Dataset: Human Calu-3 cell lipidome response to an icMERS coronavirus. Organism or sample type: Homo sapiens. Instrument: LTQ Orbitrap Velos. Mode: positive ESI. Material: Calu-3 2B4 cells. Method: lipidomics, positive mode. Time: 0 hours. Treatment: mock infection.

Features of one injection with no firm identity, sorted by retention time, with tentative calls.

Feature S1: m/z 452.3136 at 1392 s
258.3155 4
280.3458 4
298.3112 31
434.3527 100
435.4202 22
The ion is C22H47NO6P+. This scan alone may not settle the call. Much of the strong signal is not assigned to this ion.

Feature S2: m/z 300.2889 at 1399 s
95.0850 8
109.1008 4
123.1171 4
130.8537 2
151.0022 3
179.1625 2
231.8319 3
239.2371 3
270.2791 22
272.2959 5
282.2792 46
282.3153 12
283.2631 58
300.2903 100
Likely formula C18H37NO2 ([M+H]+, ion C18H38NO2+). Likely class: Organonitrogen compounds.
Ranked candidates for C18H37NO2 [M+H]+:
Palmitoylethanolamide, CCCCCCCCCCCCCCCC(=O)NCCO, p=0.30
2-aminoethyl hexadecanoate, CCCCCCCCCCCCCCCC(=O)OCCN, p=0.03
something else, p=0.67
Peak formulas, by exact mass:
95.0850 = C7H11+
109.1008 = C8H13+
123.1171 = C9H15+
239.2371 = C16H31O+ (loss of C2H7NO)
270.2791 = C17H36NO+ (loss of CH2O)
272.2959 = C17H38NO+ (loss of CO)
282.2792 = C18H36NO+ (loss of H2O)
283.2631 = C18H35O2+ (loss of NH3)
300.2903 = precursor

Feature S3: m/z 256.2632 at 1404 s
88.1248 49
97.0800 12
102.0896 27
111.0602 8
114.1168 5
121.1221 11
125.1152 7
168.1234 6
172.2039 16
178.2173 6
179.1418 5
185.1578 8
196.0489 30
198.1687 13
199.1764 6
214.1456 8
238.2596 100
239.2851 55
Ion formula probably C16H34NO+. This scan alone may not settle the call. Much of the strong signal is not assigned to this ion.

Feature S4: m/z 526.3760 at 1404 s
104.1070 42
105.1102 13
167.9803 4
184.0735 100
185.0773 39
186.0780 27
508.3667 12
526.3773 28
The ion is C26H55NO7P+. Likely class: Glycerophospholipids. What was isolated is the M+2 isotope of that ion.

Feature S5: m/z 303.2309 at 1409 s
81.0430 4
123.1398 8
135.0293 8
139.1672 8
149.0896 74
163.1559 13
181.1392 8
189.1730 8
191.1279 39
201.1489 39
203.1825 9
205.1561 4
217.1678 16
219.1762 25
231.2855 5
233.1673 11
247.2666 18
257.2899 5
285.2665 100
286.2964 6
The ion is C20H31O2+. This scan alone may not settle the call. Much of the strong signal is not assigned to this ion.

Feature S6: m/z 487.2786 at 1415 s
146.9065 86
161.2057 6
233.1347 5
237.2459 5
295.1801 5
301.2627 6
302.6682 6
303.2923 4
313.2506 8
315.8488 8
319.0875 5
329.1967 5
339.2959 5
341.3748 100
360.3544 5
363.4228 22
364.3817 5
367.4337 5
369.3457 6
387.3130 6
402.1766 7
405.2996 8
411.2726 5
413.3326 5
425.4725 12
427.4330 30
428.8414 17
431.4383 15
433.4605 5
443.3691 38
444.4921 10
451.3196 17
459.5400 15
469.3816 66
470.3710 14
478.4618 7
Ion formula probably C23H45NaO7P+. This scan alone may not settle the call. Much of the strong signal is not assigned to this ion.

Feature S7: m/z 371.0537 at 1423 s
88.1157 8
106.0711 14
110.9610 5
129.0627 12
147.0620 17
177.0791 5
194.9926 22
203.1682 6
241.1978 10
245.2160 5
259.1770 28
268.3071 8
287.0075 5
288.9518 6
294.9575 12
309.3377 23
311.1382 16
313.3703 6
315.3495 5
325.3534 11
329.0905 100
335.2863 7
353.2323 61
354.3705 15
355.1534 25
Reads as metal adduct ion. This scan alone may not settle the call.

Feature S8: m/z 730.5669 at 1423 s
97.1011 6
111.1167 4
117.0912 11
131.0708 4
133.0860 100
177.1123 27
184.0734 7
[M+NH4]+ of C37H76O12; a weak lead is CCCCCCCCCCCCCCCOCCOCCOCCOCCOCCOCCOCCOCCOCCOCCOCCO or something close to it. Likely class: Organooxygen compounds.
Ranked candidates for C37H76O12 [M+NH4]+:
CCCCCCCCCCCCCCCOCCOCCOCCOCCOCCOCCOCCOCCOCCOCCOCCO, p=0.56
something else, p=0.44
Peak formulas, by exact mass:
97.1011 = C7H13+
111.1167 = C8H15+
117.0912 = C6H13O2+
131.0708 = C6H11O3+
133.0860 = C6H13O3+
177.1123 = C8H17O4+

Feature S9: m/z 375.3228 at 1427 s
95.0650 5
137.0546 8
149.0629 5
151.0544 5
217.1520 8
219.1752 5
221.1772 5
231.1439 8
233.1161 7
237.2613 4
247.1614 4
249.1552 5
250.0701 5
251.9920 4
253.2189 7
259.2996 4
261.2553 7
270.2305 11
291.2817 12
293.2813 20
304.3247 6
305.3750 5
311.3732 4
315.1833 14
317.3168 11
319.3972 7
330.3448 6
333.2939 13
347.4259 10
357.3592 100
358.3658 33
The ion is C23H44NaO2+. Another ion of the same compound would help confirm this. Much of the strong signal is not assigned to this ion.

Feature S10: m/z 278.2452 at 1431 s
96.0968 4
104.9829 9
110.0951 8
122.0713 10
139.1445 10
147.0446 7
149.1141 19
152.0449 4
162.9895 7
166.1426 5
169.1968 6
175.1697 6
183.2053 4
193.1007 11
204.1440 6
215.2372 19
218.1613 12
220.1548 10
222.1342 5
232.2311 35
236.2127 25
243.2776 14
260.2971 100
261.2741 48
Ion formula probably C16H33NNaO+. Another ion of the same compound would help confirm this. Much of the strong signal is not assigned to this ion.

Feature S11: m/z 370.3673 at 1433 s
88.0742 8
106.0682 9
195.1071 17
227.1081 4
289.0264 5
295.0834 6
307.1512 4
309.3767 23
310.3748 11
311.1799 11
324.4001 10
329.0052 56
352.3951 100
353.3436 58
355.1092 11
Ion formula probably C23H48NO2+. Much of the strong signal is not assigned to this ion.

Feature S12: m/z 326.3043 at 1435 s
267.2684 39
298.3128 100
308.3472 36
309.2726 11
Ion formula probably C20H40NO2+.

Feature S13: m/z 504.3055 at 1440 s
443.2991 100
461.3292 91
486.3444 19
Ion formula probably C23H48NNaO7P+. This scan alone may not settle the call.

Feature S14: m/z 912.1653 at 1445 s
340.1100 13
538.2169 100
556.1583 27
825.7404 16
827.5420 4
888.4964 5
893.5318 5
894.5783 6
[M+H]+ of C27H44N7O20P3S; best candidate, uncertain: 3-Hydroxy-3-methylglutaryl-CoA, CC(O)(CC(=O)O)CC(=O)SCCNC(=O)CCNC(=O)C(O)C(C)(C)COP(=O)(O)OP(=O)(O)OCC1OC(n2cnc3c(N)ncnc32)C(O)C1OP(=O)(O)O. This scan alone may not settle the call.
Ranked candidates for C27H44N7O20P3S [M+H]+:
3-Hydroxy-3-methylglutaryl-CoA, CC(O)(CC(=O)O)CC(=O)SCCNC(=O)CCNC(=O)C(O)C(C)(C)COP(=O)(O)OP(=O)(O)OCC1OC(n2cnc3c(N)ncnc32)C(O)C1OP(=O)(O)O, p=0.52
3-Hydroxyadipyl-CoA, CC(C)(COP(=O)(O)OP(=O)(O)OCC1OC(n2cnc3c(N)ncnc32)C(O)C1OP(=O)(O)O)C(O)C(=O)NCCC(=O)NCCSC(=O)CC(O)CCC(=O)O, p=0.08
2-hydroxyadipoyl-CoA, CC(C)(COP(=O)(O)OP(=O)(O)OCC1OC(n2cnc3c(N)ncnc32)C(O)C1OP(=O)(O)O)C(O)C(=O)NCCC(=O)NCCSC(=O)C(O)CCCC(=O)O, p=0.04
CC(O)(CCC(=O)SCCNC(=O)CCNC(=O)C(O)C(C)(C)COP(=O)(O)OP(=O)(O)OCC1OC(n2cnc3c(N)ncnc32)C(O)C1OP(=O)(O)O)C(=O)O, p=0.03
something else, p=0.33

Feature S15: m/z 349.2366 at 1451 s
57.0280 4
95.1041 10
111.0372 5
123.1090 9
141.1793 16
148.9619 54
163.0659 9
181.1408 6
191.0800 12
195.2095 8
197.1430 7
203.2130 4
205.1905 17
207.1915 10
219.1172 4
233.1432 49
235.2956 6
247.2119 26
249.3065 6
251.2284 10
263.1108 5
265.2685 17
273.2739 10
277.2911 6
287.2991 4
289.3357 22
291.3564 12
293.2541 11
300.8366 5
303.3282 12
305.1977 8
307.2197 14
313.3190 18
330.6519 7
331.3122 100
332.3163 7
The ion is C21H33O4+. This scan alone may not settle the call. Much of the strong signal is not assigned to this ion.

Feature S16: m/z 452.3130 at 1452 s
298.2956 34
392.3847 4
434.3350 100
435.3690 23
The ion is C22H47NO6P+. This scan alone may not settle the call. Much of the strong signal is not assigned to this ion.
